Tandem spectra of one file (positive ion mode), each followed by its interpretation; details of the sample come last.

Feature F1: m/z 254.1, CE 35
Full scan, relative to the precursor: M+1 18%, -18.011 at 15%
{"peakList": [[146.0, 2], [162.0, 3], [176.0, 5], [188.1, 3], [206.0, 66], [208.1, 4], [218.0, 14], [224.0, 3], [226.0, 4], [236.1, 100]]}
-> Tentative composition C12H16NO5+. The call may need more than this one scan. Eluted at 59.3 min.

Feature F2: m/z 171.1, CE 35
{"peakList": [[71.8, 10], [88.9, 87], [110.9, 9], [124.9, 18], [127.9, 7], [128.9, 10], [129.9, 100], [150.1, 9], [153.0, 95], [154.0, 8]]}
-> Tentative composition C7H11N2O3+. The call may need more than this one scan. Eluted at 59.3 min.

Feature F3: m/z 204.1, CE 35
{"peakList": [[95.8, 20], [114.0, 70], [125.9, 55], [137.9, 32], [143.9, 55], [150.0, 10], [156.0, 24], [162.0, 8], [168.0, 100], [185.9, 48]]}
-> Tentative composition C8H14NO5+. The call may need more than this one scan. Eluted at 59.6 min.

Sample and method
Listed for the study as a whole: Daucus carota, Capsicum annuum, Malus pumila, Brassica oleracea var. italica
Instrument: LTQ-FT (Thermo Fisher Scientific)
This injection: organism: Allium cepa; isolate: KDRI2022_SE62_KP012; tissue: peeled bulb
Dataset: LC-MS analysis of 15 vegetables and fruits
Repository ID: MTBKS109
